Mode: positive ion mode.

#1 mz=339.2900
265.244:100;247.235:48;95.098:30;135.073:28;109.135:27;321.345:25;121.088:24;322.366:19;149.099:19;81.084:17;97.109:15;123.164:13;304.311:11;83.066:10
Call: Ion formula probably C21H39O3+. This scan alone may not settle the call. Much of the strong signal is not assigned to this ion. RT = 1470 s

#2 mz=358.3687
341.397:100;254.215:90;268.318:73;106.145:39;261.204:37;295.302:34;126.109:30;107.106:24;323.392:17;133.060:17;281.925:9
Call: Ion formula probably C22H48NO2+. RT = 1473 s

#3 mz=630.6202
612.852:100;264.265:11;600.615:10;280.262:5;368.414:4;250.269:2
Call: The ion is C42H80NO2+. This scan alone may not settle the call. Much of the strong signal is not assigned to this ion. RT = 1485 s

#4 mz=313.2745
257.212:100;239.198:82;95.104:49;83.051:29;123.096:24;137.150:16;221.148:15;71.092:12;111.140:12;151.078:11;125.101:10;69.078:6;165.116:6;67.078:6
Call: Ion formula probably C19H37O3+. Possibly formed in the source. RT = 1465 s

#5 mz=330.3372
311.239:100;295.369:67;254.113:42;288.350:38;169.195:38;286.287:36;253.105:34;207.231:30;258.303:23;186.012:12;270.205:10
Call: Likely formula C20H40O2 ([M+NH4]+, ion C20H44NO2+). Much of the strong signal is not assigned to this ion. RT = 1471 s

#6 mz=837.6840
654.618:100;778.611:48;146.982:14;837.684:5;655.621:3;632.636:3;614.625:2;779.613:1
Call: Probably SM 42:1;O2, C47H95N2O6P, as [M+Na]+. RT = 1464 s.
Annotated peaks: 146.982 = C2H5NaO4P+; 778.611 = C44H86NNaO6P+ (loss of C3H9N); 837.684 = precursor

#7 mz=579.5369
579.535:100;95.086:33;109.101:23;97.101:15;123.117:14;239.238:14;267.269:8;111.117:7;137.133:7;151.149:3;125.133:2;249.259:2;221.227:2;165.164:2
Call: Ion formula probably C37H71O4+. RT = 1462 s.
Annotated peaks: 95.086 = C7H11+; 97.101 = C7H13+; 109.101 = C8H13+; 111.117 = C8H15+; 123.117 = C9H15+; 125.133 = C9H17+; 137.133 = C10H17+; 151.149 = C11H19+; 165.164 = C12H21+; 221.227 = C16H29+; 239.238 = C16H31O+; 249.259 = C18H33+; 267.269 = C18H35O+; 579.535 = precursor

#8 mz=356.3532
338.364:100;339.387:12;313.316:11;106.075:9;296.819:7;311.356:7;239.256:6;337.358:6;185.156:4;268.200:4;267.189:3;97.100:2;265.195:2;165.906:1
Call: Ion formula probably C22H46NO2+. Much of the strong signal is not assigned to this ion. RT = 1458 s

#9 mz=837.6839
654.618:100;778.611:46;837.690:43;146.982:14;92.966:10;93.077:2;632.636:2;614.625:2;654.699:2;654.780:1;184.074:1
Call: Probably SM 42:1;O2, C47H95N2O6P, as [M+Na]+. RT = 1474 s.
Annotated peaks: 146.982 = C2H5NaO4P+; 778.611 = C44H86NNaO6P+ (loss of C3H9N); 837.690 = precursor

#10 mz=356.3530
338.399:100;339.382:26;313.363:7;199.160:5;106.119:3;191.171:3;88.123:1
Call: The ion is C22H46NO2+. This scan alone may not settle the call. Much of the strong signal is not assigned to this ion. RT = 1468 s

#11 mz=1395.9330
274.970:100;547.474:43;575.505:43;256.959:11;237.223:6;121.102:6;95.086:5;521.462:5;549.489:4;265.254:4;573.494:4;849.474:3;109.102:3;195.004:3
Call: Likely formula C75H138O17P2 ([M+Na]+, ion C75H138NaO17P2+). Likely class: Glycerophospholipids. RT = 1482 s.
Annotated peaks: 95.086 = C7H11+; 121.102 = C9H13+; 237.223 = C16H29O+; 256.959 = C3H8NaO8P2+; 274.970 = C3H10NaO9P2+

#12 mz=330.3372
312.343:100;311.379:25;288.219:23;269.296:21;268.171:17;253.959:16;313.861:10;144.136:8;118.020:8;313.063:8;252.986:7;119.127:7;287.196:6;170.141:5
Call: Ion formula probably C20H44NO2+. Much of the strong signal is not assigned to this ion. RT = 1456 s

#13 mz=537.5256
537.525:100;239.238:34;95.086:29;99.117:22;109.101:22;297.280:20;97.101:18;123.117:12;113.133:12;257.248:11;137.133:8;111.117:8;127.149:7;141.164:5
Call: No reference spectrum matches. Tentative formulas, best first: C35H69O3+ (score 0.88, explains 94%). If right, neutral C35H68O3, [M+H]+. Assuming C35H69O3+: assigned ions: 297.280 C19H37O2+, 257.248 C16H33O2+, 239.238 C16H31O+, 141.164 C10H21+, 137.133 C10H17+, 127.149 C9H19+, 123.117 C9H15+, 113.133 C8H17+, 111.117 C8H15+, 109.101 C8H13+, 99.117 C7H15+, 97.101 C7H13+, 95.086 C7H11+. RT = 1461 s

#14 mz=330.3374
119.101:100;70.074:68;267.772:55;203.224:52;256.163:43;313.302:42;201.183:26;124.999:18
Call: Ion formula probably C20H44NO2+. Much of the strong signal is not assigned to this ion. RT = 1482 s

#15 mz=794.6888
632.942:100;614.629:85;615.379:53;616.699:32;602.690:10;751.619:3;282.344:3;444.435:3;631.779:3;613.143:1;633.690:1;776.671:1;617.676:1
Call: Ion formula probably C48H92NO7+. Much of the strong signal is not assigned to this ion. RT = 1475 s

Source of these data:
Source: Homo sapiens
MS platform: LTQ Orbitrap Velos
Strain: HEK293T
Treatment: viral protein ORF3a plasmid
Time: 48 h
Material: cells
Project: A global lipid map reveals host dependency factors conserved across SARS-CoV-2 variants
